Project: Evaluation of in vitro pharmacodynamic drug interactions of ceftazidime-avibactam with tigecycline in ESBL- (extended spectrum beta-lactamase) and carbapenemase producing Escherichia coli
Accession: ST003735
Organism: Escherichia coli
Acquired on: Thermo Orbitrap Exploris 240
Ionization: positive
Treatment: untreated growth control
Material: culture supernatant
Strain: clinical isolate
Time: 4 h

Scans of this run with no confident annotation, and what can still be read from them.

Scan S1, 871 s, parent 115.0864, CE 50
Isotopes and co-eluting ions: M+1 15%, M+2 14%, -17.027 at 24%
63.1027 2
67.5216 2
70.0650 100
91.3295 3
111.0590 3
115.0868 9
Composition C5H11N2O+; not identified further. Likely class: Carboxylic acids and derivatives. This scan alone may not settle the call.
Structure candidates, most likely first: Ornithine, NCCCC(N)C(=O)O as [M+H-H2O]+ (0.30); prolinamide, NC(=O)C1CCCN1 as [M+H]+ (0.07); 3-aminopiperidin-2-one, NC1CCCNC1=O as [M+H]+ (0.04); something else (0.59)
Annotated peaks: 115.0868 = C5H11N2O+ (precursor); 70.0650 = C4H8N+ (loss of CH3NO)

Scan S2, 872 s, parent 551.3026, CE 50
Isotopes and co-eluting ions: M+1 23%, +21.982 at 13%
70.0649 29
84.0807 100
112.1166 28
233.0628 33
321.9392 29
Ion C22H43N6O10+, likely [2M+H]+ of C11H21N3O5; structure open. Likely class: Carboxylic acids and derivatives. Another ion of the same compound would help confirm this.
Annotated peaks: 84.0807 = C5H10N+; 70.0649 = C4H8N+

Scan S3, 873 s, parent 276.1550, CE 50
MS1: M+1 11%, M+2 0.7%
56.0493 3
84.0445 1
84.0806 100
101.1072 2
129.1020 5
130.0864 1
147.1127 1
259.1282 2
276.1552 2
Tentatively lysylglutamic acid, NCCCCC(N)C(=O)NC(CCC(=O)O)C(=O)O or a related isomer (C11H21N3O5, [M+H]+). Likely class: Carboxylic acids and derivatives.
Structure candidates for C11H21N3O5 [M+H]+, most likely first: lysylglutamic acid, NCCCCC(N)C(=O)NC(CCC(=O)O)C(=O)O (0.54); gamma-Glutamyllysine, NCCCCC(NC(=O)CCC(N)C(=O)O)C(=O)O (0.03); something else (0.43)
Annotated peaks: 276.1552 = C11H22N3O5+ (precursor); 129.1020 = C6H13N2O+; 84.0806 = C5H10N+

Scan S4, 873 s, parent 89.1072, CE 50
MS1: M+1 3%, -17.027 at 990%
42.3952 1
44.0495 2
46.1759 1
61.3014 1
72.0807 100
[M+H]+ of C4H12N2; best candidate, uncertain: Putrescine, NCCCCN. Likely class: Organonitrogen compounds.
Structure candidates for C4H12N2 [M+H]+, most likely first: Putrescine, NCCCCN (0.66); N-Ethylethylenediamine, CCNCCN (0.11); something else (0.23)
Annotated peaks: 72.0807 = C4H10N+ (loss of NH3)

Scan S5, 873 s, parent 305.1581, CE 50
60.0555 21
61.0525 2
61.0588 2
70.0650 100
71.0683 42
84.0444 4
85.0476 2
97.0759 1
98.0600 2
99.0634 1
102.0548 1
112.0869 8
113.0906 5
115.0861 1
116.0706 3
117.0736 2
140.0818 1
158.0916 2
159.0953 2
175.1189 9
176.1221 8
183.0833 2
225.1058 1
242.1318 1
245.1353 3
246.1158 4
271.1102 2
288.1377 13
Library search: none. No formula scored well. Fragments with one fitting formula: 112.0869 C5H10N3+, 70.0650 C4H8N+. The spectrum may be mixed.

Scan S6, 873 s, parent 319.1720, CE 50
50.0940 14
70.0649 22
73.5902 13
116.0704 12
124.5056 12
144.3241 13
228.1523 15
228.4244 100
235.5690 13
Composition C11H23N6O5+; not identified further. This scan alone may not settle the call. Much of the strong signal is not assigned to this ion.

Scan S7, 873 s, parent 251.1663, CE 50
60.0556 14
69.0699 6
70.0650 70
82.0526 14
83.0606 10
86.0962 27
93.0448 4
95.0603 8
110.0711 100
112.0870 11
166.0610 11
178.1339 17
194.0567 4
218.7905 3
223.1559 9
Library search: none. No formula scored well. The spectrum may be mixed.

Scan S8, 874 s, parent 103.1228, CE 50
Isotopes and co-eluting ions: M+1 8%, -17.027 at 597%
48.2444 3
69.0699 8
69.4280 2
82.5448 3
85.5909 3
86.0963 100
Cadaverine, NCCCCCN; C5H14N2, [M+H]+. No standard was run. Likely class: Organonitrogen compounds.
Structure candidates for C5H14N2 [M+H]+, most likely first: Cadaverine, NCCCCCN (0.91); something else (0.09)
Annotated peaks: 86.0963 = C5H12N+ (loss of NH3)

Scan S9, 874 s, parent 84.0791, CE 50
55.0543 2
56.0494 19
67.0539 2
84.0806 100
Ion C5H10N+, likely [M+H]+ of C5H9N; structure open. The spectrum may be mixed.
Structure candidates for C5H9N [M+H]+, most likely first: Pentanenitrile, CCCCC#N (0.11); 2-ethyl-3-methyl-2H-azirine, CCC1N=C1C (0.05); 2-Methylbutyronitrile, CCC(C)C#N (0.05); something else (0.79)
Annotated peaks: 84.0806 = C5H10N+ (precursor); 67.0539 = C5H7+ (loss of NH3); 56.0494 = C3H6N+ (loss of C2H4); 55.0543 = C4H7+ (loss of CH3N)

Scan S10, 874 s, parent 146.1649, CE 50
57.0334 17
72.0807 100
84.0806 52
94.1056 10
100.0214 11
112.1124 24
spermidine, NCCCCNCCCN; C7H19N3, [M+H]+. No standard was run.

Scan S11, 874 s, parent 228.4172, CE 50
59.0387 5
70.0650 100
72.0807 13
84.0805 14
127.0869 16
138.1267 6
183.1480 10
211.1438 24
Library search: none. No formula scored well.

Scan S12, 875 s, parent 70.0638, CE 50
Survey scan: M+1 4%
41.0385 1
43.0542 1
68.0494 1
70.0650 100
Best ion formula, uncertain: C4H8N+.
Annotated peaks: 70.0650 = C4H8N+ (precursor); 43.0542 = C3H7+ (loss of HCN); 41.0385 = C3H5+ (loss of CH3N)

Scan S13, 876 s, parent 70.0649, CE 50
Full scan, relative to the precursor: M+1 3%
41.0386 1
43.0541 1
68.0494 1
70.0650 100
Composition C4H8N+; not identified further.
Annotated peaks: 70.0650 = C4H8N+ (precursor); 43.0541 = C3H7+ (loss of HCN); 41.0386 = C3H5+ (loss of CH3N)

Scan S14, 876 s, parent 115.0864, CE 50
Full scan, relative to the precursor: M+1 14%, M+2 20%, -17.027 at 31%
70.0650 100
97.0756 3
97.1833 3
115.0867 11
Composition C5H11N2O+; not identified further. Likely class: Carboxylic acids and derivatives.
Structure candidates, most likely first: 3-aminopiperidin-2-one, NC1CCCNC1=O as [M+H]+ (0.27); Ornithine, NCCCC(N)C(=O)O as [M+H-H2O]+ (0.27); prolinamide, NC(=O)C1CCCN1 as [M+H]+ (0.07); something else (0.39)
Annotated peaks: 115.0867 = C5H11N2O+ (precursor); 70.0650 = C4H8N+ (loss of CH3NO)

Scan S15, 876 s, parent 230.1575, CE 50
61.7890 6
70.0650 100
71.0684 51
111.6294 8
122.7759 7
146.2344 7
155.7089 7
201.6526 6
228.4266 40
Composition C11H21N2O3+; not identified further. The selected precursor is its M+1 isotope peak.

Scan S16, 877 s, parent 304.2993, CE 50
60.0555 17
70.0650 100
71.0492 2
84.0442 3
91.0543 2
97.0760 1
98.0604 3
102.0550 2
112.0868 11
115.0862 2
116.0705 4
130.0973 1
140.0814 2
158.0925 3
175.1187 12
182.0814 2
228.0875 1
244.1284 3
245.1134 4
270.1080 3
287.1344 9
Tentatively Benzododecinium, CCCCCCCCCCCC[N+](C)(C)Cc1ccccc1 or a related isomer (C21H38N, [M]+). The spectrum may be mixed.
Structure candidates for C21H38N [M]+, most likely first: Benzododecinium, CCCCCCCCCCCC[N+](C)(C)Cc1ccccc1 (0.68); something else (0.32)
Annotated peaks: 70.0650 = C4H8N+

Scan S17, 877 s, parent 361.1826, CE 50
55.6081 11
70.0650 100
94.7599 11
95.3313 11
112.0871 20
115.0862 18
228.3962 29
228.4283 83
Composition C13H25N6O6+; not identified further. This scan alone may not settle the call. Much of the strong signal is not assigned to this ion.

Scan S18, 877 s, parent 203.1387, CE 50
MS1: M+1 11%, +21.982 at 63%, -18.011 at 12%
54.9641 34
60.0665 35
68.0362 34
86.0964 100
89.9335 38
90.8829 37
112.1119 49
Best ion formula, uncertain: C9H19N2O3+. Likely class: Carboxylic acids and derivatives.
Structure candidates for C9H18N2O3 [M+H]+, most likely first: Leu-ala, CC(C)CC(N)C(=O)NC(C)C(=O)O (0.13); something else (0.87)
Annotated peaks: 112.1119 = C7H14N+ (loss of C2H5NO3); 86.0964 = C5H12N+

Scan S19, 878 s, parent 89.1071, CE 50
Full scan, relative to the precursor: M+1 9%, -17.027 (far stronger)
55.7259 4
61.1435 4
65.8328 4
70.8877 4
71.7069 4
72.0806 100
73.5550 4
Ion C4H13N2+, likely [M+H]+ of C4H12N2; structure open. Likely class: Organonitrogen compounds. This scan alone may not settle the call.
Structure candidates for C4H12N2 [M+H]+, most likely first: Putrescine, NCCCCN (0.33); N-Ethylethylenediamine, CCNCCN (0.05); 1,1-Dimethylethylenediamine, CN(C)CCN (0.04); something else (0.58)
Annotated peaks: 72.0806 = C4H10N+ (loss of NH3)
